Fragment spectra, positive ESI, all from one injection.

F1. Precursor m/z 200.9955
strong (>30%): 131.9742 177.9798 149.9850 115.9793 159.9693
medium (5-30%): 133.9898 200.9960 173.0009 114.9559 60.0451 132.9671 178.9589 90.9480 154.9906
Reads as inorganic or metal-containing ion. Estimated probability 0.80. It comes off at 12.9 min. Energy setting: 30.

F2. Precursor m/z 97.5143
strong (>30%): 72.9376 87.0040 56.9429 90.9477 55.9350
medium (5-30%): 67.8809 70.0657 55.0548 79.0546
Formula: undetermined. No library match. The spectrum may be mixed. It comes off at 12.9 min. Energy setting: 30.

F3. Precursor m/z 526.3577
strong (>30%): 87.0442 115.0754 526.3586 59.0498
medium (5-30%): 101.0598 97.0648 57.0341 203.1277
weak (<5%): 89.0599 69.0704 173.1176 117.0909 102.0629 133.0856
Tentative formulas, best first: C25H52NO10+ (95% of fragment height). Assuming C25H52NO10+: main product ions: 203.1277 C10H19O4+, 173.1176 C9H17O3+, 117.0909 C6H13O2+, 115.0754 C6H11O2+, 101.0598 C5H9O2+, 97.0648 C6H9O+, 89.0599 C4H9O2+, 87.0442 C4H7O2+, 69.0704 C5H9+, 59.0498 C3H7O+, 57.0341 C3H5O+. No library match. It comes off at 12.9 min. Energy setting: 30.

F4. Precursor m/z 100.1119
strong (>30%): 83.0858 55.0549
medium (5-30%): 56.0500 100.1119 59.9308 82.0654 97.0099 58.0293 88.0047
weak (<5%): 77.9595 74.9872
Tentatively Cyclohexylamine, NC1CCCCC1 (C6H13N, [M+H]+). Class: Organonitrogen compounds. Estimated probability 0.50. The spectrum may be mixed. It comes off at 12.9 min. Energy setting: 30.
Annotated peaks: 100.1119 C6H14N+ (precursor) | 83.0858 C6H11+ (NH3 lost) | 56.0500 C3H6N+ (C3H8 lost) | 55.0549 C4H7+ (C2H7N lost)
Candidates for C6H13N [M+H]+, with the chance of each: Cyclohexylamine, NC1CCCCC1 0.50 | something else 0.50

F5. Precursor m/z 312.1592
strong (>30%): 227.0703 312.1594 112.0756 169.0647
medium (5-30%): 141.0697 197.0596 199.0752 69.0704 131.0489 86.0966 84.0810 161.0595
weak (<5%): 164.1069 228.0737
Likely Piperettine, O=C(C=CC=CC=Cc1ccc2c(c1)OCO2)N1CCCCC1 (C19H21NO3, [M+H]+). Estimated probability 0.72. It comes off at 12.9 min. Energy setting: 30.
Annotated peaks: 312.1594 C19H22NO3+ (precursor) | 227.0703 C14H11O3+ (*C(=O)C=CC=CC=Cc1ccc2c(c1)OCO2) | 199.0752 C13H11O2+ (*C=CC=CC=Cc1ccc2c(c1)OCO2) | 197.0596 C13H9O2+ (C6H13NO lost) | 169.0647 C12H9O+ (C7H13NO2 lost) | 164.1069 C10H14NO+ (*C=CC=CC(=O)N1CCCCC1) | 161.0595 C10H9O2+ (C9H13NO lost) | 141.0697 C11H9+ (C8H13NO3 lost) | 131.0489 C9H7O+ (C10H15NO2 lost) | 112.0756 C6H10NO+ (*C(=O)N1CCCCC1) | 86.0966 C5H12N+ (*N1CCCCC1) | 84.0810 C5H10N+ tetrahydropyridinium (piperidine type) | 69.0704 C5H9+
Candidates for C19H21NO3 [M+H]+, with the chance of each: Piperettine, O=C(C=CC=CC=Cc1ccc2c(c1)OCO2)N1CCCCC1 0.72 | something else 0.28

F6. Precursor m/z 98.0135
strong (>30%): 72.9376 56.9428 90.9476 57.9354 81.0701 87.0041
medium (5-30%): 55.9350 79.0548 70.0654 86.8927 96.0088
Formula: undetermined. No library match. The spectrum may be mixed. It comes off at 12.9 min. Energy setting: 30.

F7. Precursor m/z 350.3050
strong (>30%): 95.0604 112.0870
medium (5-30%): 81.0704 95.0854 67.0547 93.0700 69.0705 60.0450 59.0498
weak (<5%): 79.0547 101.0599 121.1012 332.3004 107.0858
Small ions: 112.0870 C5H10N3+, 95.0854 C7H11+, 95.0604 C5H7N2+, 93.0700 C7H9+, 81.0704 C6H9+, 69.0705 C5H9+, 67.0547 C5H7+, 60.0450 C2H6NO+, 59.0498 C3H7O+. Formula: undetermined. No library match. The spectrum may be mixed. It comes off at 12.9 min. Energy setting: 30.

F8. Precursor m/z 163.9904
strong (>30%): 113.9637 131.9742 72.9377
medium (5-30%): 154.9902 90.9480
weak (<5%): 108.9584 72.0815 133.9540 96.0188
Reads as inorganic or metal-containing ion. Estimated probability 0.80. It comes off at 12.9 min. Energy setting: 30.

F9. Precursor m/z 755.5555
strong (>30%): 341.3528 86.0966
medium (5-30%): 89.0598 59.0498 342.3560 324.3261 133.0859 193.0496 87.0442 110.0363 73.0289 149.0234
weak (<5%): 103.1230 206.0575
Small ions: 133.0859 C6H13O3+, 89.0598 C4H9O2+, 87.0442 C4H7O2+, 86.0966 C5H12N+, 73.0289 C3H5O2+, 59.0498 C3H7O+. Commonly read as 89.0598 (polyethylene glycol unit), 86.0966 (leucine or isoleucine immonium), though other structures fit. Tentative formulas, best first: C45H75N2O7+ (91% of fragment height). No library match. It comes off at 12.9 min. Energy setting: 30.

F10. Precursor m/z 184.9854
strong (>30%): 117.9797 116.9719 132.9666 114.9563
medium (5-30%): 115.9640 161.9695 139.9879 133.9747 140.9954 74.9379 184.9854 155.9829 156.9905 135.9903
Reads as inorganic or metal-containing ion. Estimated probability 0.80. It comes off at 13.0 min. Energy setting: 30.

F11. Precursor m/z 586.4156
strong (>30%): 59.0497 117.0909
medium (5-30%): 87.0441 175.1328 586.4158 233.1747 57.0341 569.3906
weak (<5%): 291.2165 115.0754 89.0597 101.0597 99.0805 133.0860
Ion C28H60NO11+, likely [M+NH4]+ of C28H56O11; structure open. Class: Organooxygen compounds. Estimated probability 0.83. It comes off at 13.0 min. Energy setting: 30.
Annotated peaks: 586.4158 C28H60NO11+ (precursor) | 569.3906 C28H57O11+ (NH3 lost) | 233.1747 C12H25O4+ | 175.1328 C9H19O3+ | 117.0909 C6H13O2+ | 87.0441 C4H7O2+ | 59.0497 C3H7O+ | 57.0341 C3H5O+

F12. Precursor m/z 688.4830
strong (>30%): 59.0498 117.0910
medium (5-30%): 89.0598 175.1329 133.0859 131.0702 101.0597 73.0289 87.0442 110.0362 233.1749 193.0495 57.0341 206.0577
Best ion formula, uncertain: C33H70NO13+. Estimated probability 0.63. It comes off at 13.0 min. Energy setting: 30.
Annotated peaks: 233.1749 C12H25O4+ | 193.0495 C10H9O4+ | 175.1329 C9H19O3+ | 133.0859 C6H13O3+ | 131.0702 C6H11O3+ | 117.0910 C6H13O2+ | 110.0362 C6H6O2+• | 101.0597 C5H9O2+ | 89.0598 C4H9O2+ | 87.0442 C4H7O2+ | 73.0289 C3H5O2+ | 59.0498 C3H7O+ | 57.0341 C3H5O+
Candidates for C33H66O13 [M+NH4]+, with the chance of each: CC(O)COC(C)COC(C)COC(C)COC(C)COC(C)COC(C)COC(C)COC(C)COC(C)COCCC(=O)O 0.40 | something else 0.60

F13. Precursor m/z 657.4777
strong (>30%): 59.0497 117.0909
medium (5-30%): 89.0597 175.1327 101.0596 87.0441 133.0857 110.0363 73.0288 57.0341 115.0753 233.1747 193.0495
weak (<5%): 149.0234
Likely PPG (11), CC(O)COC(C)COC(C)COC(C)COC(C)COC(C)COC(C)COC(C)COC(C)COC(C)COC(C)CO (C33H68O12, [M+H]+). Estimated probability 0.87. It comes off at 13.0 min. Energy setting: 30.
Annotated peaks: 233.1747 C12H25O4+ | 193.0495 C10H9O4+ | 175.1327 C9H19O3+ | 149.0234 C8H5O3+ | 133.0857 C6H13O3+ | 117.0909 C6H13O2+ | 115.0753 C6H11O2+ | 101.0596 C5H9O2+ | 89.0597 C4H9O2+ (*COC(C)CO) | 87.0441 C4H7O2+ | 73.0288 C3H5O2+ | 59.0497 C3H7O+ | 57.0341 C3H5O+
Candidates for C33H68O12 [M+H]+, with the chance of each: PPG (11), CC(O)COC(C)COC(C)COC(C)COC(C)COC(C)COC(C)COC(C)COC(C)COC(C)COC(C)CO 0.87 | something else 0.13

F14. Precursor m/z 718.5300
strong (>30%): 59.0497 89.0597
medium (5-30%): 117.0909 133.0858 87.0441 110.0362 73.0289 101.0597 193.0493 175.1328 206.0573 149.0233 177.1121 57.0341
Best ion formula, uncertain: C35H76NO13+. Estimated probability 0.50. The spectrum may be mixed. It comes off at 13.0 min. Energy setting: 30.
Annotated peaks: 206.0573 C11H10O4+• | 193.0493 C10H9O4+ | 177.1121 C8H17O4+ | 175.1328 C9H19O3+ | 149.0233 C8H5O3+ | 133.0858 C6H13O3+ | 117.0909 C6H13O2+ | 110.0362 C6H6O2+• | 101.0597 C5H9O2+ | 89.0597 C4H9O2+ | 87.0441 C4H7O2+ | 73.0289 C3H5O2+ | 59.0497 C3H7O+ | 57.0341 C3H5O+

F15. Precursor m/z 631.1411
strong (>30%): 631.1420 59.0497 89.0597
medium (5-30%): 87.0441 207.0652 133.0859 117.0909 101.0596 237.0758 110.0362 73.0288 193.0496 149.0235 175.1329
Ion C31H28NaO13+, likely [M+Na]+ of C31H28O13; structure open. This ion alone may not settle the call. Estimated probability 0.87. It comes off at 13.0 min. Energy setting: 30.
Annotated peaks: 631.1420 C31H28NaO13+ (precursor) | 237.0758 C12H13O5+ | 207.0652 C11H11O4+ | 193.0496 C10H9O4+ | 149.0235 C8H5O3+ | 133.0859 C6H13O3+ | 117.0909 C6H13O2+ | 110.0362 C6H6O2+• | 101.0596 C5H9O2+ | 89.0597 C4H9O2+ | 87.0441 C4H7O2+ | 73.0288 C3H5O2+ | 59.0497 C3H7O+

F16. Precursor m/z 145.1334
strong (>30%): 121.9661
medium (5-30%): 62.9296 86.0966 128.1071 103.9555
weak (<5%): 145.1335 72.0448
Best ion formula, uncertain: C7H17N2O+. The call may need more than this one scan. Some main peaks are unassigned, so the spectrum may be mixed. The spectrum may be mixed. It comes off at 13.0 min. Energy setting: 30.

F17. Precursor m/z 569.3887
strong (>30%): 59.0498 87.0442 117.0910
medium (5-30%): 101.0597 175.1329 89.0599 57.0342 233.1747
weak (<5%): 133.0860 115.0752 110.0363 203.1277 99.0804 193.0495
Best ion formula, uncertain: C28H57O11+. Estimated probability 0.53. It comes off at 13.0 min. Energy setting: 30.
Annotated peaks: 233.1747 C12H25O4+ | 175.1329 C9H19O3+ | 133.0860 C6H13O3+ | 117.0910 C6H13O2+ | 115.0752 C6H11O2+ | 101.0597 C5H9O2+ | 89.0599 C4H9O2+ | 87.0442 C4H7O2+ | 59.0498 C3H7O+ | 57.0342 C3H5O+

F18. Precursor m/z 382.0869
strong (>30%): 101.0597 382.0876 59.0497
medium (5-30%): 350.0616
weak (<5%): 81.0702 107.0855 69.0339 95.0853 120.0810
Small ions: 101.0597 C5H9O2+, 59.0497 C3H7O+. Tentative formulas, best first: C18H21ClNO4S+ (94% of fragment height). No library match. It comes off at 13.0 min. Energy setting: 30.

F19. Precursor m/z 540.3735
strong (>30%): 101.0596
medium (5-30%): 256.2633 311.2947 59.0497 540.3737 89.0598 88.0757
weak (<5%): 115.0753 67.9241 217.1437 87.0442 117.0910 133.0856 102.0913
Ion C26H54NO10+, likely [M+NH4]+ of C26H50O10; structure open. The call may need more than this one scan. Estimated probability 0.70. The spectrum may be mixed. It comes off at 13.0 min. Energy setting: 30.
Annotated peaks: 540.3737 C26H54NO10+ (precursor) | 311.2947 C20H39O2+ | 256.2633 C16H34NO+ | 115.0753 C6H11O2+ | 101.0596 C5H9O2+ | 89.0598 C4H9O2+ | 59.0497 C3H7O+
Candidates for C26H50O10 [M+NH4]+, with the chance of each: bis[2-[2-(2-butoxyethoxy)ethoxy]ethyl] hexanedioate, CCCCOCCOCCOCCOC(=O)CCCCC(=O)OCCOCCOCCOCCCC 0.34 | something else 0.66

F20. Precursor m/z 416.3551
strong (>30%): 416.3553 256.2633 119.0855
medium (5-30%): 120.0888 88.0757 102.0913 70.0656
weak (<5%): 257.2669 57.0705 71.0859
Small ions: 119.0855 C9H11+, 102.0913 C5H12NO+, 88.0757 C4H10NO+, 70.0656 C4H8N+, 57.0705 C4H9+. Formula: undetermined. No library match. It comes off at 13.0 min. Energy setting: 30.

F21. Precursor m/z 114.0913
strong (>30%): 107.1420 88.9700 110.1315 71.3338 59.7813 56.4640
Best ion formula, uncertain: C6H12NO+. Some main peaks are unassigned, so the spectrum may be mixed. It comes off at 13.0 min. Energy setting: 30.

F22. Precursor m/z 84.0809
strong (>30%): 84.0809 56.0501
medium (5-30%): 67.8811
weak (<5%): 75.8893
Ion C5H10N+, likely [M+H]+ of C5H9N; structure open. Estimated probability 0.76. It comes off at 13.0 min. Energy setting: 30.
Annotated peaks: 84.0809 C5H10N+ (precursor) | 56.0501 C3H6N+ (C2H4 lost)
Candidates for C5H9N [M+H]+, with the chance of each: Pentanenitrile, CCCCC#N 0.33 | 2-Methylbutyronitrile, CCC(C)C#N 0.07 | something else 0.60

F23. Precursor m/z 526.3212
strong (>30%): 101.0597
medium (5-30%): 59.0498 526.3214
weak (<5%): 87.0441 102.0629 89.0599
Tentative formulas, best first: C24H48NO11+ (93% of fragment height). Top candidate: [M+NH4]+ of C24H44O11. Assuming C24H48NO11+: fragment formulas: 101.0597 C5H9O2+, 87.0441 C4H7O2+, 59.0498 C3H7O+. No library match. It comes off at 13.0 min. Energy setting: 30.

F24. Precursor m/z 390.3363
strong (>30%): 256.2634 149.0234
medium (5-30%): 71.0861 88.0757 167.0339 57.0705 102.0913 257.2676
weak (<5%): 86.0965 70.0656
Small ions: 102.0913 C5H12NO+, 88.0757 C4H10NO+, 71.0861 C5H11+, 57.0705 C4H9+. Formula: undetermined. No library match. It comes off at 13.0 min. Energy setting: 30.

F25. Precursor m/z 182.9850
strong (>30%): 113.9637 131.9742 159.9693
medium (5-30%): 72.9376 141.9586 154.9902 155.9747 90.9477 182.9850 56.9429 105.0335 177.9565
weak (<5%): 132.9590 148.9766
Reads as inorganic or metal-containing ion. Estimated probability 0.80. It comes off at 13.1 min. Energy setting: 30.

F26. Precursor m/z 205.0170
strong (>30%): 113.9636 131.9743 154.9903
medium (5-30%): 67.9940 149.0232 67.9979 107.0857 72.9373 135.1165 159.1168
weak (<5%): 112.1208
Reads as inorganic or metal-containing ion. Estimated probability 0.80. It comes off at 13.1 min. Energy setting: 30.

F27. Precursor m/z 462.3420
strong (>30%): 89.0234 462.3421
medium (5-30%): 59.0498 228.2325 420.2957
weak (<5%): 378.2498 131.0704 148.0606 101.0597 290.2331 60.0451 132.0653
Tentative formulas, best first: C24H48NO7+ (94% of fragment height). Assuming C24H48NO7+: fragment formulas: 420.2957 C21H42NO7+, 378.2498 C18H36NO7+, 228.2325 C14H30NO+, 89.0234 C3H5O3+, 59.0498 C3H7O+. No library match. It comes off at 13.1 min. Energy setting: 30.

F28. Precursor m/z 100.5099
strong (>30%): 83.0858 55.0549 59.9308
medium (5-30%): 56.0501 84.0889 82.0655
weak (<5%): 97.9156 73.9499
Formula: undetermined. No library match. The spectrum may be mixed. It comes off at 13.1 min. Energy setting: 30.

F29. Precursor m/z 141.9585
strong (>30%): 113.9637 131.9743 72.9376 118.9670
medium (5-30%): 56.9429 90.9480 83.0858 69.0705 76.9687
Reads as inorganic or metal-containing ion. Estimated probability 0.80. The spectrum may be mixed. It comes off at 13.1 min. Energy setting: 30.

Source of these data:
Mass spectrometer: Thermo Scientific Q Exactive Plus
